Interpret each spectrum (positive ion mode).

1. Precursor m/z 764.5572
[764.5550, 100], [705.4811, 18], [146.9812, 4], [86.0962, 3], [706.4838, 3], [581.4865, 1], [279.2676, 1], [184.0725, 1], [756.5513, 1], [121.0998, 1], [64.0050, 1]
Precursor loses C3H9N to 705.4811. Best ion formula, uncertain: C42H80NNaO7P+. Class: Glycerophospholipids. Estimated probability 0.57. Observed at 883 s.

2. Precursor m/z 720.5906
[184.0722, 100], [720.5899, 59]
Likely the lipid PC O-32:0 (C40H82NO7P, [M+H]+). Estimated probability 0.82. Observed at 922 s.

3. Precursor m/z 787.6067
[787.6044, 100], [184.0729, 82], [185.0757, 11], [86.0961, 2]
Best ion formula, uncertain: C44H85NO8P+. What was isolated is the M+1 isotope of that ion. Estimated probability 0.68. Observed at 915 s.

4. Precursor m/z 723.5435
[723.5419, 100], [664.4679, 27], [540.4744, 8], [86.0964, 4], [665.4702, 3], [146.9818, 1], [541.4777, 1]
Precursor loses C3H9N to 664.4679. Fragments: 664.4679 C36H68NNaO6P+, 146.9818 C2H5NaO4P+, 86.0964 C5H12N+. Tentatively the lipid SM 34:2;O2 (C39H77N2O6P, [M+Na]+). Estimated probability 0.54. Observed at 813 s.

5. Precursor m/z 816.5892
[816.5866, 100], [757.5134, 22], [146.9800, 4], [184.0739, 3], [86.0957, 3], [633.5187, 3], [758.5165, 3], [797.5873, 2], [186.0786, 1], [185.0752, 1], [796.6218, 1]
Precursor loses C3H9N to 757.5134. Fragments: 757.5134 C43H75NaO7P+, 86.0957 C5H12N+. Best ion formula, uncertain: C46H84NNaO7P+. Class: Glycerophospholipids. Estimated probability 0.73. Observed at 926 s.

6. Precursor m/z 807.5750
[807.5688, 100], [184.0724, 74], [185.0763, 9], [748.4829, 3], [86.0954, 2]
Best ion formula, uncertain: C44H82NNaO8P+. Class: Glycerophospholipids. What was isolated is the M+1 isotope of that ion. Estimated probability 0.86. Observed at 843 s.

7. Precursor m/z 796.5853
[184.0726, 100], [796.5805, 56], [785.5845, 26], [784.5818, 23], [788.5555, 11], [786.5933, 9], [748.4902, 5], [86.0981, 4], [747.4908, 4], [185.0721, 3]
The ion is C45H83NO8P+. Class: Glycerophospholipids. This scan alone may not settle the call. Estimated probability 0.98. Observed at 875 s.

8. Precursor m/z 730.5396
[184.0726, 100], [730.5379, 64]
Likely formula C40H76NO8P ([M+H]+, ion C40H77NO8P+). Class: Glycerophospholipids. Estimated probability 0.86. Observed at 829 s.

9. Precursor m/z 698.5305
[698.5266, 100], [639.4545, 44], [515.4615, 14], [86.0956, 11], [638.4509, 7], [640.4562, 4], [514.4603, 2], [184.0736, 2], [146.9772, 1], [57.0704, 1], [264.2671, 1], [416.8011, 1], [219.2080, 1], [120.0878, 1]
Precursor loses C3H9N to 639.4545. Best ion formula, uncertain: C37H75N2NaO6P+. What was isolated is the M+1 isotope of that ion. Observed at 811 s.

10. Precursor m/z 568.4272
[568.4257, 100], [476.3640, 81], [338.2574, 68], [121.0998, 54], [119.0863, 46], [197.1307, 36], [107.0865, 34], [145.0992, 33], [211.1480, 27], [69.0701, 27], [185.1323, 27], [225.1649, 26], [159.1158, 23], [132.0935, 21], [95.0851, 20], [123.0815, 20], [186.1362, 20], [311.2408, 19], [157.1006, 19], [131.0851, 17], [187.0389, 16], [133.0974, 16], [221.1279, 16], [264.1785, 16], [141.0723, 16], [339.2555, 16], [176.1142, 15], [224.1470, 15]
Fragments with one fitting formula: 159.1158 C12H15+, 95.0851 C7H11+, 69.0701 C5H9+. Observed at 793 s.

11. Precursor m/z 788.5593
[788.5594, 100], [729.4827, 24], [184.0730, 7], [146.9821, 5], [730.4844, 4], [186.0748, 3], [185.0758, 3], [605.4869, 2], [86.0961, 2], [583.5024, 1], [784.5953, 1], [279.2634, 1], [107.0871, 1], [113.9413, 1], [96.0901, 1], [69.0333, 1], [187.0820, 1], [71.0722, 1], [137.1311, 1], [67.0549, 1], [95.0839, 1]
Precursor loses C3H9N to 729.4827. Main product ions: 729.4827 C41H71NaO7P+, 583.5024 C37H68NaO3+, 186.0748 C8H12NO4+, 146.9821 C2H5NaO4P+, 86.0961 C5H12N+. Likely the lipid PC O-36:5 (C44H80NO7P, [M+Na]+). Estimated probability 0.87. Observed at 877 s.

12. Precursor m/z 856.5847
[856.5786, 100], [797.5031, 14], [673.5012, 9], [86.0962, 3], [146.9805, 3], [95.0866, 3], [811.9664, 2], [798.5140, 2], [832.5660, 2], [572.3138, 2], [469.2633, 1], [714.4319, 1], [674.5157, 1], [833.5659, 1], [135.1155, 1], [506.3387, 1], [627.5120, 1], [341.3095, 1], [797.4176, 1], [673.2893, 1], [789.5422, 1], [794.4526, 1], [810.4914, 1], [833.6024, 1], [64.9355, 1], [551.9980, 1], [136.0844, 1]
Best ion formula, uncertain: C48H84NNaO8P+. This scan alone may not settle the call. Observed at 901 s.

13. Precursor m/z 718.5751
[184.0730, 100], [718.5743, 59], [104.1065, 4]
Likely formula C40H80NO7P ([M+H]+, ion C40H81NO7P+). Class: Glycerophospholipids. Estimated probability 0.91. Observed at 908 s.

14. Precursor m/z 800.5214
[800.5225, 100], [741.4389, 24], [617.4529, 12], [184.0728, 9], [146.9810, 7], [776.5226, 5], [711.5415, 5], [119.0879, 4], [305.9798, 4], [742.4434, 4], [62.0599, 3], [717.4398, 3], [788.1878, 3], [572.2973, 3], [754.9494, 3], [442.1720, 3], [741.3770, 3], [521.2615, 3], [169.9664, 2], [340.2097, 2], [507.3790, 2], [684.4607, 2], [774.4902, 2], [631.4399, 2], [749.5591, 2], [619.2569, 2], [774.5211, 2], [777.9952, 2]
Best ion formula, uncertain: C44H76NNaO8P+. Observed at 821 s.

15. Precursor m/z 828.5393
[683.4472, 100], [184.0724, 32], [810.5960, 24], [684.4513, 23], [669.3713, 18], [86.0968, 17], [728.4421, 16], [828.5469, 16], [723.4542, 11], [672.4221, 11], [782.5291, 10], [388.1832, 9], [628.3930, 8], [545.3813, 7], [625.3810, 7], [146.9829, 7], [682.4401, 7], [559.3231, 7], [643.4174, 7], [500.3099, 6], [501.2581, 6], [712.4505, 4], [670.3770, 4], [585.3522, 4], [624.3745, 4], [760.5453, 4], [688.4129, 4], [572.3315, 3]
Main product ions: 782.5291 C43H77NO9P+, 672.4221 C35H63NO9P+, 559.3231 C25H52O11P+, 184.0724 C5H15NO4P+, 146.9829 C4H4O4P+, 86.0968 C5H12N+. Best ion formula, uncertain: C44H79NO11P+. Estimated probability 0.51. Observed at 818 s.
Structure candidates for C44H78NO11P [M+H]+, most likely first: CCCCCC=CCC1C(=CC2OC2CCCC(=O)OC(COC(=O)CCCCCCCCCCCCCCC)COP(=O)([O-])OCC[N+](C)(C)C)C(=O)CC1O 0.45 | not listed 0.55

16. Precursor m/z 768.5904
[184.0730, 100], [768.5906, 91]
Likely formula C44H82NO7P ([M+H]+, ion C44H83NO7P+). Class: Glycerophospholipids. Estimated probability 0.84. Observed at 887 s.

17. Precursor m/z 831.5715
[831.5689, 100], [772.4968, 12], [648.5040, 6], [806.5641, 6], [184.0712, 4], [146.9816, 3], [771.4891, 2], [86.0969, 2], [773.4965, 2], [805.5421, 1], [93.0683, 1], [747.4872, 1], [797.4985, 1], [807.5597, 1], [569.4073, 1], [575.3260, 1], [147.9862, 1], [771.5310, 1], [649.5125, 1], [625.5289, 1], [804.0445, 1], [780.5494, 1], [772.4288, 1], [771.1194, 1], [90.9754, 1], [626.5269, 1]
Precursor loses C3H9N to 772.4968. Fragments with one fitting formula: 86.0969 C5H12N+. Observed at 873 s.

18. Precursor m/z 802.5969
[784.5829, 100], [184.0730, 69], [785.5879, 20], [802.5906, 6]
Precursor loses H2O to 784.5829. Likely formula C44H84NO9P ([M+H]+, ion C44H85NO9P+). Class: Glycerophospholipids. Estimated probability 0.80. Observed at 803 s.

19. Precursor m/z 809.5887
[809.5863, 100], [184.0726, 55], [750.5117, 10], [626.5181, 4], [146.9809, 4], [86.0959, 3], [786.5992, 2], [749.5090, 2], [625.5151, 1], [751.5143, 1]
Precursor loses C3H9N to 750.5117. Fragments with one fitting formula: 86.0959 C5H12N+. Observed at 906 s.

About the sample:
Sample origin: Homo sapiens
Acquired on: 6545 Q-TOF LC/MS
Title: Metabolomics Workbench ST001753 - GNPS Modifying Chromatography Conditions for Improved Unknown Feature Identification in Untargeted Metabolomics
